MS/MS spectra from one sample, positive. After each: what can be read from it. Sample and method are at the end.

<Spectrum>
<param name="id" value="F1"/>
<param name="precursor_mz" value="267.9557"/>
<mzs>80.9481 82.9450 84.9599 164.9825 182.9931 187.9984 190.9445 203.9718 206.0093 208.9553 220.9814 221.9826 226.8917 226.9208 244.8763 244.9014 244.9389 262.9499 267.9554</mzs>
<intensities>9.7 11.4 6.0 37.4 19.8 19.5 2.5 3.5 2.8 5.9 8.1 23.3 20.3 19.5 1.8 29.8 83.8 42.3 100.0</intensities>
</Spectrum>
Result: Reads as inorganic or metal-containing ion. Observed at 36 s.

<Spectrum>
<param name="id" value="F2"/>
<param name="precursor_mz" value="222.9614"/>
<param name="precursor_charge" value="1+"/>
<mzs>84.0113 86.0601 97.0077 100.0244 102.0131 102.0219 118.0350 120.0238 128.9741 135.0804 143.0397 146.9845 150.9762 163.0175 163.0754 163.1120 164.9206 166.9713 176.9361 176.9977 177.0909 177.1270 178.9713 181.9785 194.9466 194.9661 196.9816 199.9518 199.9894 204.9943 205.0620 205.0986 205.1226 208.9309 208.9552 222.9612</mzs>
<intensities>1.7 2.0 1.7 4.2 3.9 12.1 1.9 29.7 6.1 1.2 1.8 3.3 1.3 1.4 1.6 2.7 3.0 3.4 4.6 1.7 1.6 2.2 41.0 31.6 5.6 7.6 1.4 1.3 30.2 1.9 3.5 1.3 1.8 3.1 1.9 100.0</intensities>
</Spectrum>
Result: Losses from the precursor: CO to 194.9661, CO2 to 178.9713. Observed at 48 s.

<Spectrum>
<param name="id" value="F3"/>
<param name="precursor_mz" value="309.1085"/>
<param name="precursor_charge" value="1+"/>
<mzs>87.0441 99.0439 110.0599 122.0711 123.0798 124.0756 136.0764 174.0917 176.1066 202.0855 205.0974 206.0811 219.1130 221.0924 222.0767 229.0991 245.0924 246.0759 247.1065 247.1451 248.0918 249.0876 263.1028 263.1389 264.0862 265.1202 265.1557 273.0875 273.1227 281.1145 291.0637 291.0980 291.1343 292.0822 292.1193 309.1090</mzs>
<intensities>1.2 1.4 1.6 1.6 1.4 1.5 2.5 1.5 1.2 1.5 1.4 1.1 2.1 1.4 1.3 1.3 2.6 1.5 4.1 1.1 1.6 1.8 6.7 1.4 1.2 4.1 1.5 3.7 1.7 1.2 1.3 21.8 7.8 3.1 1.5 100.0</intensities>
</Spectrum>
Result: Losses from the precursor: NH3 to 292.0822, H2O to 291.0980, 2 H2O to 273.0875, CH2O2 to 263.1028. Fragment formulas: 291.0980 C14H15N2O5+, 273.0875 C14H13N2O4+, 263.1028 C13H15N2O4+. Ion C14H17N2O6+, likely [M+H]+ of C14H16N2O6; structure open. Observed at 57 s.
Candidates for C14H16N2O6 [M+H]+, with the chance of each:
- Indicaxanthin, O=C([O-])C1=CC(=CC=[N+]2CCCC2C(=O)O)CC(C(=O)O)N1 (0.10)
- other (0.90)

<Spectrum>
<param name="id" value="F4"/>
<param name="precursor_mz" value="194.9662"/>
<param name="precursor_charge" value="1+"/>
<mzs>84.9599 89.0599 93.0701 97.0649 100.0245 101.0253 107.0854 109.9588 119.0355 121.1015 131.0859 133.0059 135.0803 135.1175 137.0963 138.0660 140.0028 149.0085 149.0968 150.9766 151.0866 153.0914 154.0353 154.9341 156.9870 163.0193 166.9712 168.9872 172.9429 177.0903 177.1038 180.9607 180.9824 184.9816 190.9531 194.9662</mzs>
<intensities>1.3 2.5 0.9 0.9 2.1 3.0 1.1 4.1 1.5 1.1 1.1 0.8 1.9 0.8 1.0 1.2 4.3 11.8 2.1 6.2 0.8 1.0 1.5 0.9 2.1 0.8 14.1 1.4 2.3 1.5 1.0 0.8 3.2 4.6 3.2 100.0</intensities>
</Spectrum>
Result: Losses from the precursor: CO to 166.9712, CO2 to 150.9766. Observed at 48 s.

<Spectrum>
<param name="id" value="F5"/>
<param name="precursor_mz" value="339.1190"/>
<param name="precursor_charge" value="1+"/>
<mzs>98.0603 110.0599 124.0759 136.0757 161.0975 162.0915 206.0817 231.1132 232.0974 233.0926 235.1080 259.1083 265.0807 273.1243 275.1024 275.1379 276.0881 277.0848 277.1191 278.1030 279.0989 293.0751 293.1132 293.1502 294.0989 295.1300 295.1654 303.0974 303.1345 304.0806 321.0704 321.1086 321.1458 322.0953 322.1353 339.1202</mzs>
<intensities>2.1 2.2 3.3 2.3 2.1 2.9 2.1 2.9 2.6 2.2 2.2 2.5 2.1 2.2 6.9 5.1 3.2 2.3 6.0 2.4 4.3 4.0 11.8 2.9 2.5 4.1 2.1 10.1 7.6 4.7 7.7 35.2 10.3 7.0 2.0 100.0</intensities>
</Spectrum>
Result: Losses from the precursor: H2O to 321.1086, 2 H2O to 303.0974, CH2O2 to 293.1132, CH2O2 + H2O to 275.1024. Assigned ions: 321.1086 C15H17N2O6+, 303.0974 C15H15N2O5+, 293.1132 C14H17N2O5+, 275.1024 C14H15N2O4+. Ion C15H19N2O7+, likely [M+H]+ of C15H18N2O7; structure open. Observed at 58 s.

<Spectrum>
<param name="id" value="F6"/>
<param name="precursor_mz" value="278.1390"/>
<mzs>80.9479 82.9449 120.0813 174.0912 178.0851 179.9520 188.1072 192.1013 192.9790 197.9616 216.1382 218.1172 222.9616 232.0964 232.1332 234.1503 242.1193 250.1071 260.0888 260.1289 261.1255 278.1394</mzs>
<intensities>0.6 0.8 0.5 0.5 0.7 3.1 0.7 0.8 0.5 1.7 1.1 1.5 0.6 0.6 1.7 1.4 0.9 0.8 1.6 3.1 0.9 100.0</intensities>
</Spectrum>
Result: Losses from the precursor: H2O to 260.1289, CO2 to 234.1503, CH2O2 to 232.1332, C2H4O2 to 218.1172. Peaks explained: 260.1289 C15H18NO3+, 232.1332 C14H18NO2+, 218.1172 C13H16NO2+. Ion formula probably C15H20NO4+. Observed at 44 s.

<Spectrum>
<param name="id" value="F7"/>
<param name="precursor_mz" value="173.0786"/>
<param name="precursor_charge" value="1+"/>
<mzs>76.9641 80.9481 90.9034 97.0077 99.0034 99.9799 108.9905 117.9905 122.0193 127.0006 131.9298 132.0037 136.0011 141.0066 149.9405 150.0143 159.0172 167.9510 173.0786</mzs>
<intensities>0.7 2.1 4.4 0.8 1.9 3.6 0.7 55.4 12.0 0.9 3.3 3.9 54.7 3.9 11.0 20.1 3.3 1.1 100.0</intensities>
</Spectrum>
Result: Ion formula probably C6H14NaO4+. The call may need more than this one scan. Much of the strong signal is not assigned to this ion. Observed at 43 s.

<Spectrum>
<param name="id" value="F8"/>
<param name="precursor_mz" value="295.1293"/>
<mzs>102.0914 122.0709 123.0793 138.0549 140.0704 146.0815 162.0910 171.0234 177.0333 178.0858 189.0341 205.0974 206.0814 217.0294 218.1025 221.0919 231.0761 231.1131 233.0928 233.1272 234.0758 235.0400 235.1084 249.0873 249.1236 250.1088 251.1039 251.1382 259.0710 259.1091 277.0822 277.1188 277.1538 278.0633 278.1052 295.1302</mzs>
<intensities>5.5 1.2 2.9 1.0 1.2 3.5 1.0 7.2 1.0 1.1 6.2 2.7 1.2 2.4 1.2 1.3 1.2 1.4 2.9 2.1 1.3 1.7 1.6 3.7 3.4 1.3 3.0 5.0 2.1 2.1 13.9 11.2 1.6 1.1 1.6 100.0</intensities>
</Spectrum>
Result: Losses from the precursor: H2O to 277.1188, 2 H2O to 259.1091, CH2O2 to 249.1236, C2H6O to 249.0873. Assigned ions: 277.1188 C14H17N2O4+, 249.0873 C12H13N2O4+, 102.0914 C5H12NO+. The ion is C14H19N2O5+. Observed at 59 s.

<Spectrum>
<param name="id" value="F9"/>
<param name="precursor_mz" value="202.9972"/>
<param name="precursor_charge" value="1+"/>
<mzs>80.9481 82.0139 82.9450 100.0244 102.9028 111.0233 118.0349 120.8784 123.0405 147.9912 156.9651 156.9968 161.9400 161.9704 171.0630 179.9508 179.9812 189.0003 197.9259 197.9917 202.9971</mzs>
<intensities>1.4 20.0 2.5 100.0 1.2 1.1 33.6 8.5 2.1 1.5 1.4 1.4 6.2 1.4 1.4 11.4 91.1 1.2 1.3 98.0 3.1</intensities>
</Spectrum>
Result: Likely magnesium adduct ion: MgC4H7N2O4S+. Observed at 43 s.

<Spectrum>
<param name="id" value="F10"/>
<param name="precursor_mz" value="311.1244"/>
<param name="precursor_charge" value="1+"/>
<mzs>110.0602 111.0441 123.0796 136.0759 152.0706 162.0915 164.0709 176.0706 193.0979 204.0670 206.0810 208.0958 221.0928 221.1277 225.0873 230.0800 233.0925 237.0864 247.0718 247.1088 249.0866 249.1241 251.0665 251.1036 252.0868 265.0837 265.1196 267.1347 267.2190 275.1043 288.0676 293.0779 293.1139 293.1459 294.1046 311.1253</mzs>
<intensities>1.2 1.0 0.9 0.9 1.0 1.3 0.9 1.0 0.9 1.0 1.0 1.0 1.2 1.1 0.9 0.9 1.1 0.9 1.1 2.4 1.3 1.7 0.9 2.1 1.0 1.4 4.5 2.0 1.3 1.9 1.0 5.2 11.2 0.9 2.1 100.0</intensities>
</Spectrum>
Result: Losses from the precursor: H2O to 293.1139, CH2O2 to 265.1196, C2H4O2 to 251.1036, CH2O2 + H2O to 247.1088. Fragment formulas: 293.1139 C14H17N2O5+, 267.1347 C13H19N2O4+, 251.1036 C12H15N2O4+, 249.1241 C13H17N2O3+, 247.1088 C13H15N2O3+, 162.0915 C10H12NO+. Ion formula probably C14H19N2O6+. Observed at 54 s.

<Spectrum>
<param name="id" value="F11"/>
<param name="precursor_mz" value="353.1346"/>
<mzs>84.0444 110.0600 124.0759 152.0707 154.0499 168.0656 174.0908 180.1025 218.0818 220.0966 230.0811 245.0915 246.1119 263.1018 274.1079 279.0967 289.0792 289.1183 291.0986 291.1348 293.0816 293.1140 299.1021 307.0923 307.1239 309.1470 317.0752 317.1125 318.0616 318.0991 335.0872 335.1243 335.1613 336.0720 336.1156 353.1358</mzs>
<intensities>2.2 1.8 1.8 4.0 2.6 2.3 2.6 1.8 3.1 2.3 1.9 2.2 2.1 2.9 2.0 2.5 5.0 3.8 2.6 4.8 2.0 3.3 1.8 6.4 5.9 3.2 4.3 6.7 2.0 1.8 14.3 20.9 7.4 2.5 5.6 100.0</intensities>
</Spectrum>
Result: Losses from the precursor: H2O to 335.1243, 2 H2O to 317.1125, C2H6O to 307.0923, CH2O2 + H2O to 289.1183. Assigned ions: 335.1243 C16H19N2O6+, 307.0923 C14H15N2O6+, 293.1140 C14H17N2O5+, 291.1348 C15H19N2O4+, 289.1183 C15H17N2O4+, 152.0707 C8H10NO2+. Ion formula probably C16H21N2O7+. Observed at 61 s.

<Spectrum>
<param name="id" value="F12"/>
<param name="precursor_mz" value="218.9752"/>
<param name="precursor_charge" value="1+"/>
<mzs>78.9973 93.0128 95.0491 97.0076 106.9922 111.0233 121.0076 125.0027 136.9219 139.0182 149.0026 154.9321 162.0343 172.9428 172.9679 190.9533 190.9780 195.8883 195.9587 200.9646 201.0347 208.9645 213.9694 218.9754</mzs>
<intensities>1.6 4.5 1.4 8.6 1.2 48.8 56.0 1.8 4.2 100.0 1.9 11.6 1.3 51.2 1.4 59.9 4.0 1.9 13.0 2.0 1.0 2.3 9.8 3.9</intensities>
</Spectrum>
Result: Reads as inorganic or metal-containing ion. This scan alone may not settle the call. Observed at 51 s.

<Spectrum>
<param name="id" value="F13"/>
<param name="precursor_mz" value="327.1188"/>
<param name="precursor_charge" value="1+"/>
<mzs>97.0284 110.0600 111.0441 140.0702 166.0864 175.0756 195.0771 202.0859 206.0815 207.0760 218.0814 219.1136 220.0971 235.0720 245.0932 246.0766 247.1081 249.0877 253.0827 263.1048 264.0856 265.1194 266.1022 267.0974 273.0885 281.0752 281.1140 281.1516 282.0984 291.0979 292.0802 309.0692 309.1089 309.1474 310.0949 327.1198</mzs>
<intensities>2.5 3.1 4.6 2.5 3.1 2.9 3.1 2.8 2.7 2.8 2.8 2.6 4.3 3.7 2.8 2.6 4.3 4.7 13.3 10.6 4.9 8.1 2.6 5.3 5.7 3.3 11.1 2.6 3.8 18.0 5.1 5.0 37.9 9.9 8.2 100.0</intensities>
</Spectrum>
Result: Losses from the precursor: H2O to 309.1089, 2 H2O to 291.0979, CH2O2 to 281.1140, C2H4O2 to 267.0974. Assigned ions: 309.1089 C14H17N2O6+, 291.0979 C14H15N2O5+, 281.1140 C13H17N2O5+, 253.0827 C11H13N2O5+. Ion C14H19N2O7+, likely [M+H]+ of C14H18N2O7; structure open. Observed at 59 s.

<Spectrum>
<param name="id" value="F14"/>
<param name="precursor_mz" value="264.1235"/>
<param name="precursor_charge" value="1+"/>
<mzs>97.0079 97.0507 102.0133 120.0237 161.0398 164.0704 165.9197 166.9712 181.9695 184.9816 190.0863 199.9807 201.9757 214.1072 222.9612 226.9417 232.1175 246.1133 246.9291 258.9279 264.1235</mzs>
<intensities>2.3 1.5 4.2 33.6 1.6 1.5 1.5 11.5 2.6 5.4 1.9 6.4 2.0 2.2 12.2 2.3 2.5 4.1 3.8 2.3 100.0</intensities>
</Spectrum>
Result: Losses from the precursor: H2O to 246.1133. Ion formula probably C14H18NO4+. This scan alone may not settle the call. Observed at 47 s.

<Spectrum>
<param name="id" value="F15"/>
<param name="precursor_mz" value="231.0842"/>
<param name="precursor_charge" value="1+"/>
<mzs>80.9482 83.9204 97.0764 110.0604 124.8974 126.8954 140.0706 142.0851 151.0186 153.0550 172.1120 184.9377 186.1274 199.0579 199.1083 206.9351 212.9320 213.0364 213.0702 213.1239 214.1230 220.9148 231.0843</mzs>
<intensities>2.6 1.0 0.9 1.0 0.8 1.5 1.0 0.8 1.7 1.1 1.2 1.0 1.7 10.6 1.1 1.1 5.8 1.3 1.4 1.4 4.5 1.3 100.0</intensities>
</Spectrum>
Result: Losses from the precursor: CH4O to 199.0579. Fragments with one fitting formula: 140.0706 C7H10NO2+, 110.0604 C6H8NO+, 97.0764 C5H9N2+. Observed at 43 s.

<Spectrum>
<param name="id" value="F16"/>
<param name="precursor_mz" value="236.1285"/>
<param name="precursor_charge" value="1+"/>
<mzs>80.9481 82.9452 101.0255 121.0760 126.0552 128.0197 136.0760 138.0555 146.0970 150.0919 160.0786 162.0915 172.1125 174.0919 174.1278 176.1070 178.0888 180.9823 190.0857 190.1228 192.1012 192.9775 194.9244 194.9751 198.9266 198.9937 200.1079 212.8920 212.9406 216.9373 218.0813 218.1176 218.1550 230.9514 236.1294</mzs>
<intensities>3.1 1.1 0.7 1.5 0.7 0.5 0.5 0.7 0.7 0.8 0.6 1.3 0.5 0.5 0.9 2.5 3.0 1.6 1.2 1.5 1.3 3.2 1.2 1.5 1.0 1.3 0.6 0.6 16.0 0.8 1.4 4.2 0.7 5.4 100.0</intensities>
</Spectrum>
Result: Losses from the precursor: H2O to 218.1176, C2H4O2 to 176.1070. Ion formula probably C13H18NO3+. This scan alone may not settle the call. Observed at 41 s.

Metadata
Source given for the study: environmental samples
MS platform: Q Exactive
Study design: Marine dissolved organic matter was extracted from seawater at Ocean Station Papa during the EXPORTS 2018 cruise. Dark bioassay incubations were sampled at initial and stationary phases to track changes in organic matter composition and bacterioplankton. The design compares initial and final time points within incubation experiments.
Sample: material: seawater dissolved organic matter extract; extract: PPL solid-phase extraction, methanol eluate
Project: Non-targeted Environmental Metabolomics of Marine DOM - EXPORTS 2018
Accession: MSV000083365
